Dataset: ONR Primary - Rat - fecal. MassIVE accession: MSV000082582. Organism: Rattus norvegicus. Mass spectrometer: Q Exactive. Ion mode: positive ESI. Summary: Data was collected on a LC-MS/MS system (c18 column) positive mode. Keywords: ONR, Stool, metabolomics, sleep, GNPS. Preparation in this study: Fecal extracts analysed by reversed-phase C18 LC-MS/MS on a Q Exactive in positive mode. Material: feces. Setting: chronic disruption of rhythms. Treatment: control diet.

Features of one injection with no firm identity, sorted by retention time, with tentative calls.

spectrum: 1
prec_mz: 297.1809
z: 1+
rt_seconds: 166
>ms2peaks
{55.055, 2}
{76.083, 3}
{81.070, 4}
{84.960, 12}
{99.081, 3}
{121.040, 9} [C6H5N2O+ loss of C9H20O3]
{139.050, 100} [C6H7N2O2+ loss of C9H18O2]
{141.128, 4}
{159.115, 3}
{204.933, 6}
{205.083, 3}
{212.850, 3}
{214.918, 5}
{232.928, 40}
{250.940, 25}
{297.182, 59} [C15H25N2O4+ precursor]
Call: Best ion formula, uncertain: C15H25N2O4+. Another ion of the same compound would help confirm this. Confidence 0.66.

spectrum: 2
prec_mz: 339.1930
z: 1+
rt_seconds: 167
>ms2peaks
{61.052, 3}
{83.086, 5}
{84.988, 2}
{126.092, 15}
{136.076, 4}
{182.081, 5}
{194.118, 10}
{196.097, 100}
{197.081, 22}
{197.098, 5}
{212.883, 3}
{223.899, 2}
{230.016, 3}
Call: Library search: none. Formula: undetermined. Low-mass fragments fit 126.092 C7H12NO+, 83.086 C6H11+.

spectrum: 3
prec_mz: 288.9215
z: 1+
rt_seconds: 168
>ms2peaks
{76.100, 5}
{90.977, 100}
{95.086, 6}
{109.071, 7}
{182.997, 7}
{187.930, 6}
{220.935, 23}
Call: Reads as inorganic or metal-containing ion. This scan alone may not settle the call. Confidence 0.78.

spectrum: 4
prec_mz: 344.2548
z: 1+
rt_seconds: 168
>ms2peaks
{70.066, 4} [C4H8N+]
{72.081, 53} [C4H10N+]
{86.097, 100} [C5H12N+]
{101.938, 3}
{143.041, 3}
{147.113, 4}
{170.059, 4}
{185.165, 75} [C10H21N2O+ loss of C7H13NO3]
{188.825, 4}
{213.161, 18} [C11H21N2O2+ loss of C6H13NO2]
{230.159, 4}
{245.186, 4}
{299.073, 4}
Call: [M+H]+ of C17H33N3O4; a weak lead is Val-Leu-Ile, CCC(C)C(NC(=O)C(CC(C)C)NC(=O)C(N)C(C)C)C(=O)O or something close to it. Likely class: Polypeptides. Confidence 0.52.
Structure candidates for C17H33N3O4 [M+H]+, most likely first: Val-Ile-Ile, CCC(C)C(NC(=O)C(NC(=O)C(N)C(C)C)C(C)CC)C(=O)O (6%); Val-Ile-Leu, CCC(C)C(NC(=O)C(N)C(C)C)C(=O)NC(CC(C)C)C(=O)O (4%); Val-Leu-Ile, CCC(C)C(NC(=O)C(CC(C)C)NC(=O)C(N)C(C)C)C(=O)O (3%); something else (87%)

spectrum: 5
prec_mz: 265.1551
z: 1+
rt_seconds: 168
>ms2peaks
{55.055, 3}
{72.081, 100} [C4H10N+ loss of C10H11NO3]
{75.027, 5}
{120.081, 13} [C8H10N+ loss of C6H11NO3]
{133.065, 4}
{166.087, 10} [C9H12NO2+ loss of C5H9NO]
{265.156, 4} [C14H21N2O3+ precursor]
Call: [M+H]+ of C14H20N2O3; probably Valylphenylalanine, CC(C)C(N)C(=O)NC(Cc1ccccc1)C(=O)O or a near isomer. Likely class: Carboxylic acids and derivatives. Confidence 0.86.
Structure candidates for C14H20N2O3 [M+H]+, most likely first: Valylphenylalanine, CC(C)C(N)C(=O)NC(Cc1ccccc1)C(=O)O (38%); something else (62%)

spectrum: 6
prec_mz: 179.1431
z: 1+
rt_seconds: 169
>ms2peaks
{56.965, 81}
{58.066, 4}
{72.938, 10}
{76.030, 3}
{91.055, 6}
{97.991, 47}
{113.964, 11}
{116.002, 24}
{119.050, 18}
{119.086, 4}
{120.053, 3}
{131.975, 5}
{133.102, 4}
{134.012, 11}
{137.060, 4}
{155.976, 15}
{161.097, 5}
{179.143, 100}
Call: Best ion formula, uncertain: C12H19O+. This scan alone may not settle the call. Much of the strong signal is not assigned to this ion.

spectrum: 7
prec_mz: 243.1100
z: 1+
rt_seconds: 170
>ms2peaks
{55.956, 4}
{86.097, 10}
{89.127, 5}
{152.058, 6}
{160.113, 33} [C11H14N+ loss of C3HNO2]
{170.097, 7} [C12H12N+ loss of C2H3NO2]
{187.123, 100} [C12H15N2+ loss of C2O2]
{215.119, 74} [C13H15N2O+ loss of CO]
Call: Likely formula C14H14N2O2 ([M+H]+, ion C14H15N2O2+). Confidence 0.86.

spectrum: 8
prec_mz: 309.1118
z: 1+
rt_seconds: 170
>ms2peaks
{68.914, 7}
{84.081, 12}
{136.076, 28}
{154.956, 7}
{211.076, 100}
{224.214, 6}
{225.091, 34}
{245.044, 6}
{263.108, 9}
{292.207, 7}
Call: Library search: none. Ranked ion formulas (unconfirmed): C11H21N2O6S+ (61% of fragment height). Low-mass fragments fit 136.076 C8H10NO+, 84.081 C5H10N+. Possible markers: 136.076 (tyrosine immonium).

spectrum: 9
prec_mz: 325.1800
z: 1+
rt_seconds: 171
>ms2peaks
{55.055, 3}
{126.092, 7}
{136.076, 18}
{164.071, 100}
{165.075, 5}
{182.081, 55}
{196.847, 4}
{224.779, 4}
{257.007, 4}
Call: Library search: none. Formula: undetermined. Low-mass fragments fit 136.076 C8H10NO+, 126.092 C7H12NO+. Possible markers: 136.076 (tyrosine immonium).

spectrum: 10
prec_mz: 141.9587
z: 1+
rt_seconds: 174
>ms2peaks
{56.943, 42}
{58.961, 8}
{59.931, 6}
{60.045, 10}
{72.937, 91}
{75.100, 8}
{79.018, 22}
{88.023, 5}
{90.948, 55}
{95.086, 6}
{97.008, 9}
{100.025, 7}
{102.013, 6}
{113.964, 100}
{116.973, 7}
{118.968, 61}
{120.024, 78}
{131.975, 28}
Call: Reads as inorganic or metal-containing ion. Confidence 0.80.

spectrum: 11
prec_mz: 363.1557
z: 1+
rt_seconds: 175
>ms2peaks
{58.013, 3}
{79.875, 3}
{152.071, 43} [C8H10NO2+]
{159.943, 3}
{166.087, 40} [C9H12NO2+ loss of C9H11NO4]
{174.082, 3}
{194.081, 100} [C10H12NO3+ loss of C8H11NO3]
{275.140, 7} [C15H19N2O3+ loss of C3H4O3]
{303.133, 5} [C16H19N2O4+ loss of C2H4O2]
{345.144, 7} [C18H21N2O5+ loss of H2O]
Call: Best ion formula, uncertain: C18H23N2O6+. Confidence 0.50.

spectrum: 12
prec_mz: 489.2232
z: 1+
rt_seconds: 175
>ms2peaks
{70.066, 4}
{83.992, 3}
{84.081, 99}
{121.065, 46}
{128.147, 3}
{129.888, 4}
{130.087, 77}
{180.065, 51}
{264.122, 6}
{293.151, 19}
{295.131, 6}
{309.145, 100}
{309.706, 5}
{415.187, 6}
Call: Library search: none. Ranked ion formulas (unconfirmed): C25H33N2O8+ (80% of fragment height). Under C25H33N2O8+: fragments: 415.187 C22H27N2O6+, 309.145 C15H21N2O5+, 293.151 C15H21N2O4+, 180.065 C9H10NO3+, 130.087 C6H12NO2+, 121.065 C8H9O+, 84.081 C5H10N+, 70.066 C4H8N+.

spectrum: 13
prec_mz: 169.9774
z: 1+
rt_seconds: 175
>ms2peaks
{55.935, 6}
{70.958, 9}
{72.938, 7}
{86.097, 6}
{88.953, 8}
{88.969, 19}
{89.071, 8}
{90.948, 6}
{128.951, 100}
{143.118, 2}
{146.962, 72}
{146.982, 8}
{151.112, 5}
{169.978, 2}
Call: Reads as inorganic or metal-containing ion. Confidence 0.80.

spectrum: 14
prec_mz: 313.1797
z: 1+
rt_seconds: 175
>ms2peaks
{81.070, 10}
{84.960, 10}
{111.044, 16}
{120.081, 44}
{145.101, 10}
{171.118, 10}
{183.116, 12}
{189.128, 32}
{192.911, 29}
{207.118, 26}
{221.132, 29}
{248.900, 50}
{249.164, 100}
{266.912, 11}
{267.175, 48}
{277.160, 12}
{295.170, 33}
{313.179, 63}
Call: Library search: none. Formula: undetermined. Neutral losses: H2O to 295.170, 2 H2O to 277.160, CH2O2 to 267.175, CH2O2 + H2O to 249.164. Low-mass fragments fit 171.118 C13H15+, 145.101 C11H13+, 120.081 C8H10N+, 111.044 C6H7O2+, 81.070 C6H9+. Possible markers: 120.081 (phenylalanine immonium).

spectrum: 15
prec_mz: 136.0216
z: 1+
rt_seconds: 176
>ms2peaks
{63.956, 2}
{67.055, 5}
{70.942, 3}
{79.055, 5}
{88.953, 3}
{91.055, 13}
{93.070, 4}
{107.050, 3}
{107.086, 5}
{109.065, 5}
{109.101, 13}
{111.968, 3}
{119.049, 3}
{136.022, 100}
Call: Reads as inorganic or metal-containing ion. This scan alone may not settle the call. Confidence 0.78.

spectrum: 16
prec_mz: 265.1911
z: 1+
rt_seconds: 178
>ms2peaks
{55.055, 26} [C4H7+]
{74.024, 3} [C2H4NO2+ loss of C13H21N]
{83.049, 6} [C5H7O+ loss of C10H18N2O]
{101.060, 37} [C5H9O2+ loss of C10H16N2]
{109.076, 6} [C6H9N2+ loss of C9H16O2]
{135.081, 3} [C9H11O+ loss of C6H14N2O]
{165.139, 53} [C10H17N2+ loss of C5H8O2]
{166.143, 3}
{265.191, 100} [C15H25N2O2+ precursor]
Call: Best ion formula, uncertain: C15H25N2O2+. Confidence 0.63.

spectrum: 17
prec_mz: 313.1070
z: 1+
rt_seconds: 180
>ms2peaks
{80.007, 5}
{105.070, 7} [C8H9+]
{113.005, 5}
{133.101, 6} [C10H13+ loss of C8H4O5]
{145.101, 7} [C11H13+ loss of C7H4O5]
{147.040, 5}
{149.060, 100} [C9H9O2+ loss of C9H8O3]
{192.911, 9}
{195.080, 5} [C14H11O+ loss of C4H6O4]
{221.134, 6}
{248.900, 36}
{266.911, 27}
{295.205, 21}
{313.108, 20} [C18H17O5+ precursor]
Call: Composition C18H17O5+; not identified further. This scan alone may not settle the call. Confidence 0.91.

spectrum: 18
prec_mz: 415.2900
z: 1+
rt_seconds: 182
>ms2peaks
{72.081, 24} [C4H10N+]
{86.097, 100} [C5H12N+]
{89.060, 33}
{123.138, 7}
{133.086, 12}
{143.118, 10} [C7H15N2O+]
{171.113, 15} [C8H15N2O2+]
{202.161, 7}
{203.159, 6}
{245.186, 12} [C12H25N2O3+ loss of C8H14N2O2]
{284.198, 9}
{287.182, 6}
{335.135, 9}
{342.885, 7}
Call: Best ion formula, uncertain: C20H39N4O5+. Confidence 0.58.

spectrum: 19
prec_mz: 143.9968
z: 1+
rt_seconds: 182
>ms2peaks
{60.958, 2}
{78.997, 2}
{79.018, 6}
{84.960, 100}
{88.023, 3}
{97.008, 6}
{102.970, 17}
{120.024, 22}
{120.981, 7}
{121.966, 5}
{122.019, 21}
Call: Reads as inorganic or metal-containing ion. This scan alone may not settle the call. Confidence 0.78.

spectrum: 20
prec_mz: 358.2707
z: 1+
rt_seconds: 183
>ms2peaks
{53.012, 3}
{60.897, 3}
{61.086, 3}
{86.097, 100} [C5H12N+]
{126.092, 4} [C7H12NO+]
{148.938, 3}
{191.148, 3}
{199.181, 46} [C11H23N2O+ loss of C7H13NO3]
{200.184, 3}
{227.177, 14} [C12H23N2O2+ loss of C6H13NO2]
Call: Likely formula C18H35N3O4 ([M+H]+, ion C18H36N3O4+). Confidence 0.97.
Structure candidates for C18H35N3O4 [M+H]+, most likely first: Leu-leu-leu, CC(C)CC(N)C(=O)NC(CC(C)C)C(=O)NC(CC(C)C)C(=O)O (15%); Ile-Ile-Ile, CCC(C)C(N)C(=O)NC(C(=O)NC(C(=O)O)C(C)CC)C(C)CC (4%); something else (81%)

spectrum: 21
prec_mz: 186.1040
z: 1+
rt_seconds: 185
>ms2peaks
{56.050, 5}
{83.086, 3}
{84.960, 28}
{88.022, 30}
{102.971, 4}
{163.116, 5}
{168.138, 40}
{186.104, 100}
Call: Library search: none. Formula: undetermined. Low-mass fragments fit 56.050 C3H6N+.

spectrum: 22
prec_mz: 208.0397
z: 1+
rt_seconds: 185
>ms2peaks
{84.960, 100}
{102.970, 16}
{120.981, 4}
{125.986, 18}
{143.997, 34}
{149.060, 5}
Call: Likely calcium adduct ion: CaC7H10N3O2+. Confidence 0.80.

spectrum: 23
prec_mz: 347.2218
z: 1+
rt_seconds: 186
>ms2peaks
{91.054, 4} [C7H7+]
{95.086, 6} [C7H11+]
{105.070, 5} [C8H9+]
{107.085, 6} [C8H11+]
{131.086, 6} [C10H11+]
{133.101, 7} [C10H13+]
{145.101, 4} [C11H13+]
{147.117, 8} [C11H15+]
{157.100, 4}
{159.117, 6} [C12H15+ loss of C9H16O4]
{171.117, 5} [C13H15+ loss of C8H16O4]
{173.132, 4}
{175.112, 13} [C12H15O+ loss of C9H16O3]
{204.063, 20}
{311.201, 14} [C21H27O2+ loss of 2 H2O]
{317.211, 7} [C20H29O3+ loss of CH2O]
{329.211, 7} [C21H29O3+ loss of H2O]
{347.222, 100} [C21H31O4+ precursor]
Call: Likely formula C21H30O4 ([M+H]+, ion C21H31O4+). Confidence 0.72.
Structure candidates for C21H30O4 [M+H]+, most likely first: CC12CCC(O)CC1=CCC1C2C(=O)CC2(C)C(C(=O)CO)CCC12 (9%); CC12CCC(O)CC1=CCC1C2CCC2(C)C3C4COC12OC3CO4 (6%); something else (85%)

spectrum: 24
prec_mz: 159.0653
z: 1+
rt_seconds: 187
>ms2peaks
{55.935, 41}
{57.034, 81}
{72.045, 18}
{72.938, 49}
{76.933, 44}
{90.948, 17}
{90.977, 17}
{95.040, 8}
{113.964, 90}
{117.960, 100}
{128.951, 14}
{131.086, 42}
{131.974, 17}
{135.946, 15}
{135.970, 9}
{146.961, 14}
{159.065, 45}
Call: Best ion formula, uncertain: C7H11O4+. This scan alone may not settle the call. Much of the strong signal is not assigned to this ion.

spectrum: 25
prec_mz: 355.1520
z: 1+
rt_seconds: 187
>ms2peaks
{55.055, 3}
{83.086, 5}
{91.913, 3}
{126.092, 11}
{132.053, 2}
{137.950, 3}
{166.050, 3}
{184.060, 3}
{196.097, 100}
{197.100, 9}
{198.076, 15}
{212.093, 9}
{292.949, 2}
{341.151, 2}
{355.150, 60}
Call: Best ion formula, uncertain: C19H24NaO5+. Another ion of the same compound would help confirm this. Much of the strong signal is not assigned to this ion.
